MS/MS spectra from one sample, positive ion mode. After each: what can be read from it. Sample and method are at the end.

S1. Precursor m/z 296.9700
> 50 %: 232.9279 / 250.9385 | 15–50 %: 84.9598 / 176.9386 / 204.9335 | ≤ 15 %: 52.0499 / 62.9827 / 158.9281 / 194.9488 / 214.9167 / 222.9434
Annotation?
Reads as inorganic or metal-containing ion. Estimated probability 0.80. Elutes at 6.1 min.

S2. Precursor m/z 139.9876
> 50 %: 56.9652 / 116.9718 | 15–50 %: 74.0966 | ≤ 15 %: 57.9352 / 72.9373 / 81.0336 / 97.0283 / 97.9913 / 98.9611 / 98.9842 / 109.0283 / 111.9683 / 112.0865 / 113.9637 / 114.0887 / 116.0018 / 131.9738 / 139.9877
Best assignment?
Reads as inorganic or metal-containing ion. This scan alone may not settle the call. Estimated probability 0.78. Elutes at 6.1 min.

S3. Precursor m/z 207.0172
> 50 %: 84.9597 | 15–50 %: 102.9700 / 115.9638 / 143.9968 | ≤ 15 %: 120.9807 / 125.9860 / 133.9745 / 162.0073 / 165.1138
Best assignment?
Reads as inorganic or metal-containing ion. Estimated probability 0.80. Elutes at 6.1 min.

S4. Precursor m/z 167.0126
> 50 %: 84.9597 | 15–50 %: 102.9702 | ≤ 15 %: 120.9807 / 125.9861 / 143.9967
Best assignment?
Reads as inorganic or metal-containing ion. Estimated probability 0.80. Elutes at 6.1 min.

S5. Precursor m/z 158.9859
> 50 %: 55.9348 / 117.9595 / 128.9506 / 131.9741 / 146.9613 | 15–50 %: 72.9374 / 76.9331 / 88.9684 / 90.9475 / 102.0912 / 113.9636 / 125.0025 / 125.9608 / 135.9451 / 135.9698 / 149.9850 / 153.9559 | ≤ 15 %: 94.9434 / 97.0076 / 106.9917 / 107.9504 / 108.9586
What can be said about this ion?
Reads as inorganic or metal-containing ion. Estimated probability 0.80. Elutes at 6.2 min.

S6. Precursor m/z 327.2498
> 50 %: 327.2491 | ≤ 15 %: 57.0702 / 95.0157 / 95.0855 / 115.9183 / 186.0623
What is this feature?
The ion is C17H36NaO4+. Another ion of the same compound would help confirm this. Elutes at 6.2 min.

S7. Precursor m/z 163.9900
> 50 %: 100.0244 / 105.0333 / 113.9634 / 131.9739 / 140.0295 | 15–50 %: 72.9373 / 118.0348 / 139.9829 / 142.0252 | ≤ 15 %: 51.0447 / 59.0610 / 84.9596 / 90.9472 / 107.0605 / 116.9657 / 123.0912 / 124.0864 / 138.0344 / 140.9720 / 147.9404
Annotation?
Not annotated. Elutes at 6.2 min.

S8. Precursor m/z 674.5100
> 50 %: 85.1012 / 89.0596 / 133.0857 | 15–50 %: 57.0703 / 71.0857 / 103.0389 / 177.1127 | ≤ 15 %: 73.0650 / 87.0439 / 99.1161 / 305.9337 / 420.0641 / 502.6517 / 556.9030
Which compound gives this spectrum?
Fragments with one fitting formula: 103.0389 C4H7O3+, 99.1161 C7H15+, 89.0596 C4H9O2+, 87.0439 C4H7O2+, 85.1012 C6H13+, 73.0650 C4H9O+, 71.0857 C5H11+, 57.0703 C4H9+. Elutes at 6.2 min.

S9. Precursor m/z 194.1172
> 50 %: 135.0439 [C8H7O2+ (C3H9N lost)] / 194.1174 [C11H16NO2+ (precursor)] | 15–50 %: 58.0655 [C3H8N+] | ≤ 15 %: 68.9431 / 107.0491 [C7H7O+ (C4H9NO lost)] / 111.9682 / 112.9668 / 125.9639 / 129.9790 / 136.0471 / 138.0656 / 149.0595 / 155.9746
Annotation?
Tentatively (4-carboxyphenyl)methyl-trimethylazanium, C[N+](C)(C)Cc1ccc(C(=O)O)cc1 (C11H16NO2, [M]+). Estimated probability 0.57. Elutes at 6.2 min.
Chance of each structure for C11H16NO2 [M]+: 57% (4-carboxyphenyl)methyl-trimethylazanium, C[N+](C)(C)Cc1ccc(C(=O)O)cc1; 6% (3-carboxyphenyl)methyl-trimethylazanium, C[N+](C)(C)Cc1cccc(C(=O)O)c1; 37% other

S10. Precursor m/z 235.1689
> 50 %: 235.1691 [C15H23O2+ (precursor)] | 15–50 %: 57.0703 [C4H9+] / 179.1066 [C11H15O2+ (C4H8 lost)] | ≤ 15 %: 58.0497 / 61.9238 / 88.0210 / 113.9637 / 227.0644
Best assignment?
Tentatively 3,5-Ditert-butyl-4-hydroxybenzaldehyde, CC(C)(C)c1cc(C=O)cc(C(C)(C)C)c1O (C15H22O2, [M+H]+). Estimated probability 0.68. Elutes at 6.2 min.
Chance of each structure for C15H22O2 [M+H]+: 68% 3,5-Ditert-butyl-4-hydroxybenzaldehyde, CC(C)(C)c1cc(C=O)cc(C(C)(C)C)c1O; 19% 3,5-Di-tert-butylsalicylaldehyde, CC(C)(C)c1cc(C=O)c(O)c(C(C)(C)C)c1; 3% 3,5-Di-tert-butylbenzoic acid, CC(C)(C)c1cc(C(=O)O)cc(C(C)(C)C)c1; 10% other

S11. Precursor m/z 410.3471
> 50 %: 89.0597 / 103.0389 [C4H7O3+] / 133.0858 | 15–50 %: 57.0703 [C4H9+] / 71.0857 [C5H11+] / 85.1012 [C6H13+] / 103.0751 [C5H11O2+] / 121.0857 [C5H13O3+] / 239.1486 [C10H23O6+] / 393.3197 [C21H45O6+ (NH3 lost)] | ≤ 15 %: 59.0496 [C3H7O+] / 87.0441 [C4H7O2+] / 87.9709 / 97.1012 [C7H13+] / 131.0701 [C6H11O3+] / 147.0653 / 151.0967 [C6H15O4+] / 177.1118 / 195.1229 / 207.1230 [C9H19O5+] / 235.1170 / 253.1275
What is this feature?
Tentatively 2-[2-[2-[2-(2-undecoxyethoxy)ethoxy]ethoxy]ethoxy]ethanol, CCCCCCCCCCCOCCOCCOCCOCCOCCO or a related isomer (C21H44O6, [M+NH4]+). This scan alone may not settle the call. Estimated probability 0.51. Elutes at 6.2 min.
Chance of each structure for C21H44O6 [M+NH4]+: 34% 2-[2-[2-[2-(2-undecoxyethoxy)ethoxy]ethoxy]ethoxy]ethanol, CCCCCCCCCCCOCCOCCOCCOCCOCCO; 6% CCCCCCCC(C)CCOCCOCCOCCOCCOCCO; 5% CCCCCCC(C)CCCOCCOCCOCCOCCOCCO; 4% CCC(C)CCCCCCCOCCOCCOCCOCCOCCO; 4% CCCCCCCCC(C)COCCOCCOCCOCCOCCO; 47% other

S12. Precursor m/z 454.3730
> 50 %: 89.0596 [C4H9O2+] / 133.0857 [C6H13O3+] | 15–50 %: 57.0703 [C4H9+] / 71.0857 [C5H11+] / 85.1012 [C6H13+] / 103.0388 [C4H7O3+] / 177.1119 [C8H17O4+] / 283.1748 [C12H27O7+] / 437.3467 [C23H49O7+ (NH3 lost)] | ≤ 15 %: 59.0495 [C3H7O+] / 83.0855 [C6H11+] / 87.0440 [C4H7O2+] / 97.1008 [C7H13+] / 99.1171 [C7H15+] / 103.0752 [C5H11O2+] / 117.0904 / 124.9052 / 131.0702 [C6H11O3+] / 163.0962 / 175.0972 / 253.2461 / 297.1541
Which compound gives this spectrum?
Tentatively CCCCCCCCCCCOCCOCCOCCOCCOCCOCCO or a related isomer (C23H48O7, [M+NH4]+). Estimated probability 0.65. Elutes at 6.2 min.
Chance of each structure for C23H48O7 [M+NH4]+: 65% CCCCCCCCCCCOCCOCCOCCOCCOCCOCCO; 35% other

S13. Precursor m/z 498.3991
> 50 %: 85.1012 [C6H13+] / 89.0597 [C4H9O2+] / 103.0388 [C4H7O3+] / 133.0859 [C6H13O3+] | 15–50 %: 57.0703 [C4H9+] / 71.0858 [C5H11+] / 87.0441 [C4H7O2+] / 177.1113 [C8H17O4+] / 327.2009 [C14H31O8+] | ≤ 15 %: 59.0495 [C3H7O+] / 83.0858 [C6H11+] / 97.1011 [C7H13+] / 103.0756 [C5H11O2+] / 117.0908 [C6H13O2+] / 141.1630 / 147.0645 [C6H11O4+] / 235.1201 / 239.1480 / 293.8742 / 341.1807 / 447.3480 / 481.3714 [C25H53O8+ (NH3 lost)]
What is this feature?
Tentatively CCCCCCCCCCCOCCOCCOCCOCCOCCOCCOCCO or a related isomer (C25H52O8, [M+NH4]+). Estimated probability 0.67. Elutes at 6.2 min.
Chance of each structure for C25H52O8 [M+NH4]+: 67% CCCCCCCCCCCOCCOCCOCCOCCOCCOCCOCCO; 33% other

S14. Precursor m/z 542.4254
> 50 %: 89.0597 [C4H9O2+] / 133.0859 [C6H13O3+] | 15–50 %: 57.0703 [C4H9+] / 71.0857 [C5H11+] / 85.1009 [C6H13+] / 103.0387 [C4H7O3+] / 177.1120 [C8H17O4+] | ≤ 15 %: 59.0495 [C3H7O+] / 65.9267 / 73.0647 [C4H9O+] / 83.0858 [C6H11+] / 87.0440 [C4H7O2+] / 97.1010 [C7H13+] / 99.1165 [C7H15+] / 114.9642 / 117.0908 [C6H13O2+] / 131.0701 [C6H11O3+] / 147.0653 [C6H11O4+] / 267.1361 / 340.1321 / 521.3530 / 525.3998 [C27H57O9+ (NH3 lost)]
What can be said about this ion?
Tentatively CCCCCCCCCCCOCCOCCOCCOCCOCCOCCOCCOCCO or a related isomer (C27H56O9, [M+NH4]+). Class: Organooxygen compounds. Estimated probability 0.59. Elutes at 6.2 min.
Chance of each structure for C27H56O9 [M+NH4]+: 59% CCCCCCCCCCCOCCOCCOCCOCCOCCOCCOCCOCCO; 41% other

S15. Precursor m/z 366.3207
> 50 %: 57.0702 [C4H9+] / 71.0857 [C5H11+] / 85.1013 [C6H13+] / 89.0597 / 163.0966 [C7H15O4+] / 195.1227 [C8H19O5+] | 15–50 %: 59.0495 [C3H7O+] / 87.0441 [C4H7O2+] / 90.9766 / 103.0387 [C4H7O3+] / 103.0751 [C5H11O2+] / 133.0860 / 147.1019 [C7H15O3+] / 349.2956 [C19H41O5+ (NH3 lost)] | ≤ 15 %: 77.0599 [C3H9O2+] / 85.0287 [C4H5O2+] / 107.0703 [C4H11O3+] / 115.8619 / 177.1124 / 191.0912 / 209.1015 / 320.7963
Identity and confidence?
Tentatively 2-[2-[2-(2-undecoxyethoxy)ethoxy]ethoxy]ethanol, CCCCCCCCCCCOCCOCCOCCOCCO or a related isomer (C19H40O5, [M+NH4]+). Estimated probability 0.50. Elutes at 6.2 min.
Chance of each structure for C19H40O5 [M+NH4]+: 15% 2-[2-[2-(2-undecoxyethoxy)ethoxy]ethoxy]ethanol, CCCCCCCCCCCOCCOCCOCCOCCO; 85% other

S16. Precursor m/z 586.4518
> 50 %: 89.0596 [C4H9O2+] / 103.0389 [C4H7O3+] / 133.0856 [C6H13O3+] | 15–50 %: 57.0703 [C4H9+] / 71.0856 [C5H11+] / 85.1012 [C6H13+] / 177.1130 | ≤ 15 %: 59.0495 [C3H7O+] / 73.0651 / 83.0854 / 87.0442 [C4H7O2+] / 97.1004 / 99.1166 [C7H15+] / 117.0909 [C6H13O2+] / 335.7892 / 447.3457
Which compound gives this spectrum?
Tentatively CCCCCCCCCCCOCCOCCOCCOCCOCCOCCOCCOCCOCCO or a related isomer (C29H60O10, [M+NH4]+). Estimated probability 0.51. Elutes at 6.2 min.
Chance of each structure for C29H60O10 [M+NH4]+: 51% CCCCCCCCCCCOCCOCCOCCOCCOCCOCCOCCOCCOCCO; 49% other

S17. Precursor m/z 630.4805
> 50 %: 89.0596 [C4H9O2+] / 103.0389 [C4H7O3+] / 133.0857 [C6H13O3+] | 15–50 %: 57.0703 [C4H9+] / 71.0857 [C5H11+] / 85.1011 [C6H13+] / 87.0441 [C4H7O2+] / 177.1119 [C8H17O4+] | ≤ 15 %: 73.0652 [C4H9O+] / 83.0856 [C6H11+] / 99.1166 [C7H15+] / 117.0908 [C6H13O2+] / 131.0702 [C6H11O3+] / 139.0112 / 208.1067 / 333.6974 / 344.3120 / 364.1073 / 364.3269 / 440.2465 / 595.5252 / 613.4425
What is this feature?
Tentatively CCCCCCCCCCCOCCOCCOCCOCCOCCOCCOCCOCCOCCOCCO or a related isomer (C31H64O11, [M+NH4]+). Estimated probability 0.58. Elutes at 6.2 min.
Chance of each structure for C31H64O11 [M+NH4]+: 58% CCCCCCCCCCCOCCOCCOCCOCCOCCOCCOCCOCCOCCOCCO; 42% other

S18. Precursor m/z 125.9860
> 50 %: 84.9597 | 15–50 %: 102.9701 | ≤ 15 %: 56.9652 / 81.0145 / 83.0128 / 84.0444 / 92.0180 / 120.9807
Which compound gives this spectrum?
Likely calcium adduct ion: CaC3H4NO2+. Estimated probability 0.65. Elutes at 6.2 min.

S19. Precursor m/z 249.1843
> 50 %: 193.1222 [C12H17O2+ (*c1cc(C(C)=O)cc(C(C)(C)C)c1O)] / 249.1845 [C16H25O2+ (precursor)] | 15–50 %: 57.0703 [C4H9+ (*C(C)(C)C)] | ≤ 15 %: 124.0871 / 137.0597 [C8H9O2+] / 192.0486 / 194.1247
Identity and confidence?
[M+H]+ of C16H24O2, probably 3',5'-Bis(tert-butyl)-4'-hydroxyacetophenone, CC(=O)c1cc(C(C)(C)C)c(O)c(C(C)(C)C)c1. Estimated probability 0.76. Elutes at 6.2 min.
Chance of each structure for C16H24O2 [M+H]+: 76% 3',5'-Bis(tert-butyl)-4'-hydroxyacetophenone, CC(=O)c1cc(C(C)(C)C)c(O)c(C(C)(C)C)c1; 3% 1-(3,5-ditert-butyl-2-hydroxyphenyl)ethanone, CC(=O)c1cc(C(C)(C)C)cc(C(C)(C)C)c1O; 3% 7-tert-butyl-2,2,8-trimethyl-3,4-dihydrochromen-6-ol, Cc1c2c(cc(O)c1C(C)(C)C)CCC(C)(C)O2; 18% other

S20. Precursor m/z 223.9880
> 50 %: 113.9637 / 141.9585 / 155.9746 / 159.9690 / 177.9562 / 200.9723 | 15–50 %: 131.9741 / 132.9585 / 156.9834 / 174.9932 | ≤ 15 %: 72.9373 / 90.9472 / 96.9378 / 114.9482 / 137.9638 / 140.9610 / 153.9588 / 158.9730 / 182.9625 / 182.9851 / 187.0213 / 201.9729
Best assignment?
Reads as inorganic or metal-containing ion. Estimated probability 0.80. Elutes at 6.3 min.

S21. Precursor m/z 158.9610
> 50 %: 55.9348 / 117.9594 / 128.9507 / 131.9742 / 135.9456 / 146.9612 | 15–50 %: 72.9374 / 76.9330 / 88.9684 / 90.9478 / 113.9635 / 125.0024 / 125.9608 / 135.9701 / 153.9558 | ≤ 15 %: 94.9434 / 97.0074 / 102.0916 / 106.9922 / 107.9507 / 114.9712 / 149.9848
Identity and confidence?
Reads as inorganic or metal-containing ion. Estimated probability 0.80. Elutes at 6.3 min.

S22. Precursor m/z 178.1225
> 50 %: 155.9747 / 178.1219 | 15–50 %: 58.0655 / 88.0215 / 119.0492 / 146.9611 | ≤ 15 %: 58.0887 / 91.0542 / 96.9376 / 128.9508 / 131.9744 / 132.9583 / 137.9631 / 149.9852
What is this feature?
The ion is C11H16NO+. Elutes at 6.3 min.

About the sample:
Sample origin: Homo sapiens
Acquired on: Q Exactive
Preparation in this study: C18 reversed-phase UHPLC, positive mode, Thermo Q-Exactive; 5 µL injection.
Run details: method: C18 reversed-phase, positive mode, Q Exactive; time: 19:00
Study: SEED - - part 1 Jan 2018
